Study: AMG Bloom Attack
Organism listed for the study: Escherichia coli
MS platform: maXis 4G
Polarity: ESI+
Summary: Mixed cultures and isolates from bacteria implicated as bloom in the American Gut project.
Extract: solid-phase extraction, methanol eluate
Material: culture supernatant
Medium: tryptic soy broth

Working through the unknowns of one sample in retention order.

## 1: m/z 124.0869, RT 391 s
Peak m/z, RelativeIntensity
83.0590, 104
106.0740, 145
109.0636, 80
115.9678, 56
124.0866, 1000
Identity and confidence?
The ion is C6H10N3+.

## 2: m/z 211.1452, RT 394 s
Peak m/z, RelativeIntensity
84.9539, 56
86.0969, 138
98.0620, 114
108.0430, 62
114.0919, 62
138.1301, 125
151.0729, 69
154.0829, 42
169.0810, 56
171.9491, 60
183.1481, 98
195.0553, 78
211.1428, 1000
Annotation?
[M+H]+ of C11H18N2O2; a weak lead is Cyclo(proline-leucine), CC(C)CC1NC(=O)C2CCCN2C1=O or something close to it.

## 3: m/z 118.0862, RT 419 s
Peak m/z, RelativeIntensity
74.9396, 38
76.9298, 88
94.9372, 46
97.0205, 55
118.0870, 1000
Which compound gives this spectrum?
Ion formula probably C5H12NO2+.

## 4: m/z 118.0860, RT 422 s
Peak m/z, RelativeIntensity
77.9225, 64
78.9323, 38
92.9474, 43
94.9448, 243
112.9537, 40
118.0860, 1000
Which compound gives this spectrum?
Ion formula probably C5H12NO2+.

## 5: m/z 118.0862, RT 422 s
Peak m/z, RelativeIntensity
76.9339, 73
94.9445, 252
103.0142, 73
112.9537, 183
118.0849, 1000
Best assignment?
The ion is C5H12NO2+.

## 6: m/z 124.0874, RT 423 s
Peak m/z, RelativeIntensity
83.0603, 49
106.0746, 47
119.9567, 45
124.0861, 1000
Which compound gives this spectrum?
Ion formula probably C6H10N3+.

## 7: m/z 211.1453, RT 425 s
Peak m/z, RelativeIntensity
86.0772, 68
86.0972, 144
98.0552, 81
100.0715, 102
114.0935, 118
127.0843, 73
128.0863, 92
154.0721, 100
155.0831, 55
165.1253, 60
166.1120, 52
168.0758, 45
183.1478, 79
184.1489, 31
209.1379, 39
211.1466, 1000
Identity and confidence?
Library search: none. No confident formula. Neutral losses: C4H8 to 155.0831. By mass alone: 86.0972 C5H12N+.

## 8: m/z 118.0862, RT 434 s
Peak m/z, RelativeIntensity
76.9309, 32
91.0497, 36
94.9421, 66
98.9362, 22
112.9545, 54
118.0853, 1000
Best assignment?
Ion formula probably C5H12NO2+.

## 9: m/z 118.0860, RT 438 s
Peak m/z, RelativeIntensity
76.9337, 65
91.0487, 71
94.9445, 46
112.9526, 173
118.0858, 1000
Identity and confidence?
Ion formula probably C5H12NO2+.

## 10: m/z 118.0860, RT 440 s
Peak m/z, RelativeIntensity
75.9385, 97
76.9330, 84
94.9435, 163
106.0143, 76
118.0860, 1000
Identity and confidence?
Ion formula probably C5H12NO2+.

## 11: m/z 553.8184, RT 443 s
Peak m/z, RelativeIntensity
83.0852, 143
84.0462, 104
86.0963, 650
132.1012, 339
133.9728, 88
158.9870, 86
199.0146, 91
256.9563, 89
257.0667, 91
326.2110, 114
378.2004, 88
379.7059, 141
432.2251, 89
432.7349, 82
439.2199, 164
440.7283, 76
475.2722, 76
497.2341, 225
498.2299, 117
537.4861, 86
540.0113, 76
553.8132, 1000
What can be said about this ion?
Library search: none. No confident formula. By mass alone: 86.0963 C5H12N+, 83.0852 C6H11+.

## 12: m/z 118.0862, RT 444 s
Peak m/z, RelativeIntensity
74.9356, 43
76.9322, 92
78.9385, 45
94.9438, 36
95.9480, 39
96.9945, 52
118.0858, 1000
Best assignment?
Ion formula probably C5H12NO2+.

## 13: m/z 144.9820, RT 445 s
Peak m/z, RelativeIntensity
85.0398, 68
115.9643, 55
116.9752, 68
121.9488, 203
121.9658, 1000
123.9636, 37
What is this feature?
Likely inorganic or metal-containing ion. (p = 0.80)

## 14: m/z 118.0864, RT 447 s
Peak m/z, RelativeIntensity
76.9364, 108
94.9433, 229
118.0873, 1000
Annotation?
Ion formula probably C5H12NO2+.

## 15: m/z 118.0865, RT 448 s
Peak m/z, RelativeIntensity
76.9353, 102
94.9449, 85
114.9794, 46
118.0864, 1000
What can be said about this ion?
Ion formula probably C5H12NO2+. This scan alone may not settle the call.

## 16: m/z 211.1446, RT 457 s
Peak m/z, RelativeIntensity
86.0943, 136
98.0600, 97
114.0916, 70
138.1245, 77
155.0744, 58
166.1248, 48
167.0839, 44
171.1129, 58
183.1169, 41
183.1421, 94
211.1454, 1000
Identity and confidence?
The ion is C11H19N2O2+.

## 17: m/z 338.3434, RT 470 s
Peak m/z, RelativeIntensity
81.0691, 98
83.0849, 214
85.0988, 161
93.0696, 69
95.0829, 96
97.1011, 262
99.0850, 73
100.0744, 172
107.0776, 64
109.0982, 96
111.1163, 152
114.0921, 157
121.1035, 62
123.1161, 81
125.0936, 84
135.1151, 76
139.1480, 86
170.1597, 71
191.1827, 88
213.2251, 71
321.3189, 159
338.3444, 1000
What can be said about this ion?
The ion is C22H44NO+.

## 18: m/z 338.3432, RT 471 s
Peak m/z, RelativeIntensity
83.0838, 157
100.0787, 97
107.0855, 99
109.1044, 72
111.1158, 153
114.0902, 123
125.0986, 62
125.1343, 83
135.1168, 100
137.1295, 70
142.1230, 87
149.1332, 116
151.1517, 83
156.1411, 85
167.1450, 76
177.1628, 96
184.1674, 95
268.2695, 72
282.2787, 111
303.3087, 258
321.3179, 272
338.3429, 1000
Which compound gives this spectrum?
The ion is C22H44NO+.

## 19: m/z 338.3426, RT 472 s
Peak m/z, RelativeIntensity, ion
81.0700, 78, C6H9+
83.0863, 97, C6H11+
95.0875, 87, 
97.1011, 94, C7H13+
99.1162, 83, C7H15+
109.1009, 110, C8H13+
114.0925, 85, C6H12NO+
121.0967, 56, 
123.1140, 66, 
125.1322, 50, C9H17+
128.1048, 62, 
135.1172, 60, C10H15+
139.1167, 59, 
149.1365, 69, 
156.1382, 80, C9H18NO+
184.1714, 61, 
268.2695, 50, 
303.3044, 117, C22H39+ loss of H2O + NH3
304.3086, 55, 
321.3167, 363, C22H41O+ loss of NH3
322.3264, 89, 
338.3421, 1000, C22H44NO+ (precursor)
Best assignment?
Likely the lipid FA 22:1 amide (C22H43NO, [M+H]+). (p = 0.90)

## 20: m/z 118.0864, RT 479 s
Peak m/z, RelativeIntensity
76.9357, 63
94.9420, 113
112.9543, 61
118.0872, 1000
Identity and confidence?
The ion is C5H12NO2+. This scan alone may not settle the call.

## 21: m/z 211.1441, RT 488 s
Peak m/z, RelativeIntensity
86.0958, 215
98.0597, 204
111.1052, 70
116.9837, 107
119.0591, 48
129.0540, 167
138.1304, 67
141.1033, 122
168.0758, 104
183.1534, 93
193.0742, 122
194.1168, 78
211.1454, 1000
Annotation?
Likely formula C11H18N2O2 ([M+H]+, ion C11H19N2O2+).

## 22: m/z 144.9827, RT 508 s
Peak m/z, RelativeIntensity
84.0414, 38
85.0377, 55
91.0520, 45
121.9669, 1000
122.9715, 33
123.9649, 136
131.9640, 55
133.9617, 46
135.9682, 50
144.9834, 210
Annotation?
Likely inorganic or metal-containing ion. (p = 0.80)
